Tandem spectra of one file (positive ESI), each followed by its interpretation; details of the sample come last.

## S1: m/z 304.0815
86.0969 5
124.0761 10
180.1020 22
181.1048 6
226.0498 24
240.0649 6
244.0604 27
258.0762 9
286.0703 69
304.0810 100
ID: Ion formula probably C15H14NO6+. RT 156 s.

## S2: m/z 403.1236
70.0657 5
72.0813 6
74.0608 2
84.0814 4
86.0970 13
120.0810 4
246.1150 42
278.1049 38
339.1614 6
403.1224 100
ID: Candidate ion formulas, none certain: C21H24ClN2O2S+, score 0.13. Small ions: 120.0810 C8H10N+, 86.0970 C5H12N+, 84.0814 C5H10N+, 72.0813 C4H10N+, 70.0657 C4H8N+. Possible markers: 86.0970 (leucine or isoleucine immonium). RT 162 s.

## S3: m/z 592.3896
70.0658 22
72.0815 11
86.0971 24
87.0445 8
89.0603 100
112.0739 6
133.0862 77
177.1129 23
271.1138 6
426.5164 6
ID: Ion formula probably C26H58NO13+. Likely class: Organooxygen compounds. RT 165 s.
Annotated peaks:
- m/z 87.0445 C4H7O2+
- m/z 89.0603 C4H9O2+
- m/z 133.0862 C6H13O3+
- m/z 177.1129 C8H17O4+

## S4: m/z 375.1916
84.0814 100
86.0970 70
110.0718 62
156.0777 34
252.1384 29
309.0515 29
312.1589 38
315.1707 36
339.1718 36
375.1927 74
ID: Ion C20H27N2O5+, likely [M+H]+ of C20H26N2O5; structure open. RT 152 s.
Annotated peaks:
- m/z 84.0814 C5H10N+
- m/z 86.0970 C5H12N+
- m/z 252.1384 C17H18NO+
- m/z 315.1707 C18H23N2O3+ (C2H4O2 lost)
- m/z 339.1718 C20H23N2O3+ (2 H2O lost)
- m/z 375.1927 C20H27N2O5+ (precursor)

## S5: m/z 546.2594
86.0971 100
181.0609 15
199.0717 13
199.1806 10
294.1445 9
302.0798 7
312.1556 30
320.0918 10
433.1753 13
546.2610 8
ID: Ion formula probably C23H40N5O8S+. RT 159 s.
Annotated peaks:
- m/z 86.0971 C5H12N+
- m/z 181.0609 C8H9N2O3+
- m/z 199.0717 C8H11N2O4+
- m/z 199.1806 C11H23N2O+
- m/z 312.1556 C14H22N3O5+
- m/z 320.0918 C11H18N3O6S+
- m/z 433.1753 C17H29N4O7S+
- m/z 546.2610 C23H40N5O8S+ (precursor)

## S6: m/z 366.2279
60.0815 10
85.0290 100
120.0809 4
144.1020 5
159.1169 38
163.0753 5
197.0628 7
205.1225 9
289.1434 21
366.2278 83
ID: Ion C20H32NO5+, likely [M+H]+ of C20H31NO5; structure open. RT 170 s.
Annotated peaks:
- m/z 60.0815 C3H10N+
- m/z 85.0290 C4H5O2+
- m/z 144.1020 C7H14NO2+
- m/z 159.1169 C12H15+
- m/z 163.0753 C10H11O2+
- m/z 205.1225 C13H17O2+
- m/z 289.1434 C17H21O4+ (C3H11NO lost)
- m/z 366.2278 C20H32NO5+ (precursor)

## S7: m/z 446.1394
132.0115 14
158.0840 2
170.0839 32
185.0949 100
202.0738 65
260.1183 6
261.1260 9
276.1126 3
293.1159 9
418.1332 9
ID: No annotation. RT 172 s.

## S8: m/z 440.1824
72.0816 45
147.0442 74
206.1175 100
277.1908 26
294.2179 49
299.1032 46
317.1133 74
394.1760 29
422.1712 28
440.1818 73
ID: Candidate ion formulas, none certain: C23H26N3O6+, score 0.31. RT 159 s.

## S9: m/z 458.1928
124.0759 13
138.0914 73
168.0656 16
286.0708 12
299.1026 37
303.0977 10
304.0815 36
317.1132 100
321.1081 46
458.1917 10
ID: Ion formula probably C23H28N3O7+. RT 169 s.
Annotated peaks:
- m/z 124.0759 C7H10NO+
- m/z 138.0914 C8H12NO+
- m/z 168.0656 C8H10NO3+
- m/z 286.0708 C15H12NO5+
- m/z 299.1026 C16H15N2O4+
- m/z 303.0977 C15H15N2O5+
- m/z 304.0815 C15H14NO6+
- m/z 317.1132 C16H17N2O5+
- m/z 321.1081 C15H17N2O6+
- m/z 458.1917 C23H28N3O7+ (precursor)

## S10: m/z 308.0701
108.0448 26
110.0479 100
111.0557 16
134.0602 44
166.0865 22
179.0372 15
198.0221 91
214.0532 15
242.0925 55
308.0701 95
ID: [M+H]+ of C13H13N3O4S; best candidate, uncertain: N-[4-[(3-hydroxy-2-pyridinyl)sulfamoyl]phenyl]acetamide, CC(=O)Nc1ccc(S(=O)(=O)Nc2ncccc2O)cc1. Likely class: Benzene and substituted derivatives. RT 156 s.
Chance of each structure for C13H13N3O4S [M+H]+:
- 62% N-[4-[(3-hydroxy-2-pyridinyl)sulfamoyl]phenyl]acetamide, CC(=O)Nc1ccc(S(=O)(=O)Nc2ncccc2O)cc1
- 8% N-[4-[(5-hydroxy-2-pyridinyl)sulfamoyl]phenyl]acetamide, CC(=O)Nc1ccc(S(=O)(=O)Nc2ccc(O)cn2)cc1
- 30% something else
Annotated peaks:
- m/z 108.0448 C6H6NO+
- m/z 110.0479 C5H6N2O+•
- m/z 111.0557 C5H7N2O+
- m/z 134.0602 C8H8NO+
- m/z 166.0865 C9H12NO2+
- m/z 198.0221 C8H8NO3S+
- m/z 214.0532 C9H12NO3S+ (C4H2N2O lost)
- m/z 242.0925 C13H12N3O2+ (H2O2S lost)
- m/z 308.0701 C13H14N3O4S+ (precursor)

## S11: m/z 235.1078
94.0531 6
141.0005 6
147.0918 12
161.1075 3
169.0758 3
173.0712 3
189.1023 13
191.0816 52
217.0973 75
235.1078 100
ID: [M+H]+ of C12H14N2O3; best candidate, uncertain: 4-(2-hydroxyethyl)-6,7-dimethyl-1H-quinoxaline-2,3-dione, Cc1cc2[nH]c(=O)c(=O)n(CCO)c2cc1C. RT 161 s.
Chance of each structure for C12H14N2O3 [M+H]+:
- 55% 4-(2-hydroxyethyl)-6,7-dimethyl-1H-quinoxaline-2,3-dione, Cc1cc2[nH]c(=O)c(=O)n(CCO)c2cc1C
- 45% something else
Annotated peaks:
- m/z 147.0918 C9H11N2+ (C3H4O3 lost)
- m/z 161.1075 C10H13N2+ (C2H2O3 lost)
- m/z 169.0758 C11H9N2+ (CH6O3 lost)
- m/z 173.0712 C10H9N2O+ (C2H6O2 lost)
- m/z 189.1023 C11H13N2O+ (CH2O2 lost)
- m/z 191.0816 C10H11N2O2+ (C2H4O lost)
- m/z 217.0973 C12H13N2O2+ (H2O lost)
- m/z 235.1078 C12H15N2O3+ (precursor)

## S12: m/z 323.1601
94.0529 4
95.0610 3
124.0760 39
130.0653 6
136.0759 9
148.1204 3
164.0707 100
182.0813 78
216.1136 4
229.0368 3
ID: Ion formula probably C16H23N2O5+. RT 159 s.
Annotated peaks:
- m/z 124.0760 C7H10NO+
- m/z 130.0653 C9H8N+
- m/z 136.0759 C8H10NO+
- m/z 164.0707 C9H10NO2+
- m/z 182.0813 C9H12NO3+

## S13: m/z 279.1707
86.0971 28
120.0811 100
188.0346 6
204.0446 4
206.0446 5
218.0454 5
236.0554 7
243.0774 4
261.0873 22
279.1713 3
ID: [M+H]+ of C15H22N2O3; a weak lead is H-Phe-Leu-OH, CC(C)CC(NC(=O)C(N)Cc1ccccc1)C(=O)O or something close to it. Likely class: Carboxylic acids and derivatives. RT 154 s.
Annotated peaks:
- m/z 86.0971 C5H12N+
- m/z 120.0811 C8H10N+
- m/z 279.1713 C15H23N2O3+ (precursor)

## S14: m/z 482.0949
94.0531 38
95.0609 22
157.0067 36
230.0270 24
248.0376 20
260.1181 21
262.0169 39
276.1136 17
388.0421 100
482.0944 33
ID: [M+H]+ of C22H19N5O4S2; a weak lead is O=S(=O)(Nc1ccccn1)c1ccc(Nc2ccc(S(=O)(=O)Nc3ccccn3)cc2)cc1 or something close to it. Likely class: Benzene and substituted derivatives. RT 172 s.
Chance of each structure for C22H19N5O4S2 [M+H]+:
- 40% O=S(=O)(Nc1ccccn1)c1ccc(Nc2ccc(S(=O)(=O)Nc3ccccn3)cc2)cc1
- 60% something else
Annotated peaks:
- m/z 94.0531 C5H6N2+•
- m/z 95.0609 C5H7N2+
- m/z 157.0067 C5H5N2O2S+
- m/z 248.0376 C12H10NO3S+
- m/z 262.0169 C12H8NO4S+
- m/z 388.0421 C17H14N3O4S2+ (C5H6N2 lost)
- m/z 482.0944 C22H20N5O4S2+ (precursor)

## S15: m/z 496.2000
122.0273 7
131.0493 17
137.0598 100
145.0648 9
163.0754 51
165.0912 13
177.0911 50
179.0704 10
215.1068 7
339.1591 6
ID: Candidate ion formulas, none certain: C24H34NO8S+, score 0.45. Small ions: 145.0648 C10H9O+. RT 161 s.

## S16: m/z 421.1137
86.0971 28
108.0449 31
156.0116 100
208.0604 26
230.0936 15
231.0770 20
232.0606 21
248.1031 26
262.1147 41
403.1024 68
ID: Small ions: 108.0449 C6H6NO+. RT 152 s.

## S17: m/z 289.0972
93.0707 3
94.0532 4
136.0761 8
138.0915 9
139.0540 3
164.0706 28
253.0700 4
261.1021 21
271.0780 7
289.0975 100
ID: Ion formula probably C18H13N2O2+. RT 171 s.

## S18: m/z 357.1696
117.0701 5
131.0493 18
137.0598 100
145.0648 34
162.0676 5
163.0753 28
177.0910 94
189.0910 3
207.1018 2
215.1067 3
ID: [M+H-H2O]+ of C21H26O6, probably Hexahydrocurcumin, COc1cc(CCC(=O)CC(O)CCc2ccc(O)c(OC)c2)ccc1O. Likely class: Diarylheptanoids. RT 163 s.
Chance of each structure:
- 72% Hexahydrocurcumin, COc1cc(CCC(=O)CC(O)CCc2ccc(O)c(OC)c2)ccc1O as [M+H-H2O]+
- 4% Gingerenone A, COc1cc(CCC=CC(=O)CCc2ccc(O)c(OC)c2)ccc1O as [M+H]+
- 24% something else
Annotated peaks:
- m/z 117.0701 C9H9+
- m/z 131.0493 C9H7O+
- m/z 137.0598 C8H9O2+ (piece *Cc1ccc(O)c(OC)c1)
- m/z 145.0648 C10H9O+
- m/z 163.0753 C10H11O2+
- m/z 177.0910 C11H13O2+

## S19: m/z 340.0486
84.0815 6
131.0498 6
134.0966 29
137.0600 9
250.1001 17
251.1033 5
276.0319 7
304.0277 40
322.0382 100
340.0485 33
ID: Candidate ion formulas, none certain: C14H14NO7S+, score 0.87. The first would be C14H13NO7S as [M+H]+. Under C14H14NO7S+: main product ions: 322.0382 C14H12NO6S+, 304.0277 C14H10NO5S+, 137.0600 C8H9O2+, 131.0498 C9H7O+. Neutral losses: H2O to 322.0382, 2 H2O to 304.0277. RT 157 s.

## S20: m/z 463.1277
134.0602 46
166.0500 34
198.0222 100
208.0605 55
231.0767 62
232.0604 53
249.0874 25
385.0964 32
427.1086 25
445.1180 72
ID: Ion C20H23N4O7S+, likely [M+H]+ of C20H22N4O7S; structure open. Likely class: Benzene and substituted derivatives. RT 165 s.
Annotated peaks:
- m/z 134.0602 C8H8NO+
- m/z 166.0500 C8H8NO3+
- m/z 198.0222 C8H8NO3S+
- m/z 208.0605 C10H10NO4+
- m/z 249.0874 C12H13N2O4+
- m/z 385.0964 C18H17N4O4S+ (C2H6O3 lost)
- m/z 427.1086 C20H19N4O5S+ (2 H2O lost)
- m/z 445.1180 C20H21N4O6S+ (H2O lost)

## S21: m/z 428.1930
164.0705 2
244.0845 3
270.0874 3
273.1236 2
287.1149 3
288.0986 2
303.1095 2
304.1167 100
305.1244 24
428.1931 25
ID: Unassigned. RT 160 s.

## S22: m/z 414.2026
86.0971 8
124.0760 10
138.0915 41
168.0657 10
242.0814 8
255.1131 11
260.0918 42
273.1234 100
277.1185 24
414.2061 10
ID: Candidate ion formulas, none certain: C22H28N3O5+, score 0.72. The first would be C22H27N3O5 as [M+H]+. Under C22H28N3O5+: assigned ions: 277.1185 C14H17N2O4+, 273.1234 C15H17N2O3+, 260.0918 C14H14NO4+, 255.1131 C15H15N2O2+, 242.0814 C14H12NO3+, 168.0657 C8H10NO3+, 138.0915 C8H12NO+, 124.0760 C7H10NO+, 86.0971 C5H12N+. RT 154 s.

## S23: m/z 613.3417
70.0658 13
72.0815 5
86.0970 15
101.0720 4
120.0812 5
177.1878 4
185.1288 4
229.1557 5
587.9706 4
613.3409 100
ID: Small ions: 120.0812 C8H10N+, 86.0970 C5H12N+, 70.0658 C4H8N+. Possible markers: 120.0812 (phenylalanine immonium), 86.0970 (leucine or isoleucine immonium), 70.0658 (proline immonium). RT 168 s.

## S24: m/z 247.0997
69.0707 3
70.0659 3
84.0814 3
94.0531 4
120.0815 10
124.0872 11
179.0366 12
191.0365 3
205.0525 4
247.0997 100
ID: Neutral losses: C3H6 to 205.0525, C4H8 to 191.0365, C5H8 to 179.0366. RT 159 s.

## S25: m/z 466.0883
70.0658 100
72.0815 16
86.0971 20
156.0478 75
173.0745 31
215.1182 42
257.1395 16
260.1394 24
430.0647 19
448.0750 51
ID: Small ions: 86.0971 C5H12N+. Possible markers: 86.0971 (leucine or isoleucine immonium). RT 156 s.

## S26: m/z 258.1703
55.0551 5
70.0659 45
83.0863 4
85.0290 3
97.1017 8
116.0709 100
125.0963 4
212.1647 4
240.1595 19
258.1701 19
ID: Ion C13H24NO4+, likely [M+H]+ of C13H23NO4; structure open. Likely class: Carboxylic acids and derivatives. RT 169 s.
Chance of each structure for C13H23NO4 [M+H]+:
- 15% CCCCCC(O)CC(=O)N1CCCC1C(=O)O (in silico)
- 85% something else
Annotated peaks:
- m/z 55.0551 C4H7+
- m/z 70.0659 C4H8N+
- m/z 97.1017 C7H13+
- m/z 116.0709 C5H10NO2+
- m/z 125.0963 C8H13O+
- m/z 212.1647 C12H22NO2+ (CH2O2 lost)
- m/z 240.1595 C13H22NO3+ (H2O lost)
- m/z 258.1701 C13H24NO4+ (precursor)

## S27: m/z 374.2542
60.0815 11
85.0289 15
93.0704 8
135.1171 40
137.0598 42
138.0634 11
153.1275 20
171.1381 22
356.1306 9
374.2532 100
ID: Ion C19H36NO6+, likely [M+H]+ of C19H35NO6; structure open. Likely class: Fatty Acyls. RT 169 s.
Annotated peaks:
- m/z 60.0815 C3H10N+
- m/z 85.0289 C4H5O2+
- m/z 93.0704 C7H9+
- m/z 135.1171 C10H15+
- m/z 137.0598 C8H9O2+
- m/z 153.1275 C10H17O+
- m/z 171.1381 C10H19O2+
- m/z 374.2532 C19H36NO6+ (precursor)

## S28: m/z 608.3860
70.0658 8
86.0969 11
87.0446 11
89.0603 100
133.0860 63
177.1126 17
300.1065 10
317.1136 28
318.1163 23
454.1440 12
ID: [M+NH4]+ of C26H54O14, probably HO-PEG13-OH, OCCOCCOCCOCCOCCOCCOCCOCCOCCOCCOCCOCCOCCO. Likely class: Organooxygen compounds. RT 170 s.
Chance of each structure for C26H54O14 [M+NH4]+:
- 79% HO-PEG13-OH, OCCOCCOCCOCCOCCOCCOCCOCCOCCOCCOCCOCCOCCO
- 21% something else
Annotated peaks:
- m/z 87.0446 C4H7O2+
- m/z 89.0603 C4H9O2+ (piece *CCOCCO)
- m/z 133.0860 C6H13O3+ (piece *CCOCCOCCO)
- m/z 177.1126 C8H17O4+ (piece *CCOCCOCCOCCO)

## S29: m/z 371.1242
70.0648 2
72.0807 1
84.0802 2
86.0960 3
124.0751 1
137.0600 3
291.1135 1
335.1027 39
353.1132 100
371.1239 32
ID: Candidate ion formulas, none certain: C19H19N2O6+, score 0.74. The first would be C19H18N2O6 as [M+H]+. Under C19H19N2O6+: peaks explained: 353.1132 C19H17N2O5+, 335.1027 C19H15N2O4+. Neutral losses: H2O to 353.1132, 2 H2O to 335.1027. RT 159 s.

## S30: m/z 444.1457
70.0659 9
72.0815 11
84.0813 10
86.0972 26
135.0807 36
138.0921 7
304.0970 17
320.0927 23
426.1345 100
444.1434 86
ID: Candidate ion formulas, none certain: C23H23FNO7+, score 0.20. Small ions: 138.0921 C8H12NO+, 135.0807 C9H11O+, 84.0813 C5H10N+. RT 168 s.

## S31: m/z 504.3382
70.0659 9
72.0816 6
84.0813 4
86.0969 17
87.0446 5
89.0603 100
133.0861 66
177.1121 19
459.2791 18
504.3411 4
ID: [M+NH4]+ of C22H46O11; best candidate, uncertain: CCOCCOCCOCCOCCOCCOCCOCCOCCOCCOCCO. Likely class: Organooxygen compounds. RT 155 s.
Chance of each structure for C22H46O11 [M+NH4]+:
- 62% CCOCCOCCOCCOCCOCCOCCOCCOCCOCCOCCO
- 3% OCCOCCOCCOCCOCCCCOCCOCCOCCOCCOCCO
- 35% something else
Annotated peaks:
- m/z 87.0446 C4H7O2+
- m/z 89.0603 C4H9O2+
- m/z 133.0861 C6H13O3+
- m/z 177.1121 C8H17O4+
- m/z 504.3411 C22H50NO11+ (precursor)

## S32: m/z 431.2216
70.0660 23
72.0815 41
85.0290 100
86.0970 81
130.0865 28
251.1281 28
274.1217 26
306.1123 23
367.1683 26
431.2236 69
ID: Small ions: 130.0865 C6H12NO2+, 86.0970 C5H12N+, 85.0290 C4H5O2+. Possible markers: 86.0970 (leucine or isoleucine immonium). RT 153 s.

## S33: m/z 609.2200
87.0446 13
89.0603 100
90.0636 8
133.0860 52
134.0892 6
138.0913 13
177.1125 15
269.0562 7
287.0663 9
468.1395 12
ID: Small ions: 138.0913 C8H12NO+, 133.0860 C6H13O3+, 89.0603 C4H9O2+, 87.0446 C4H7O2+. Possible markers: 133.0860 (polyethylene glycol unit), 89.0603 (polyethylene glycol unit). RT 166 s.

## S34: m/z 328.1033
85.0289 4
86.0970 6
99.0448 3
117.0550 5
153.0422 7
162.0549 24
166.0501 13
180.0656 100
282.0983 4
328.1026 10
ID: Candidate ion formulas, none certain: C14H18NO8+, score 0.85. The first would be C14H17NO8 as [M+H]+. Under C14H18NO8+: peaks explained: 180.0656 C9H10NO3+, 166.0501 C8H8NO3+, 162.0549 C9H8NO2+, 117.0550 C5H9O3+, 86.0970 C5H12N+, 85.0289 C4H5O2+. Neutral losses: C6H10O5 to 166.0501. RT 153 s.

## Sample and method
Source: Homo sapiens
Instrument: Q Exactive
Run details: extract: methanol-water (1:1); material: feces; clinical group: rheumatoid arthritis; method: C18 reverse phase, ESI positive, Q Exactive; treatment: anti-inflammatory diet; time: visit T1
Dataset: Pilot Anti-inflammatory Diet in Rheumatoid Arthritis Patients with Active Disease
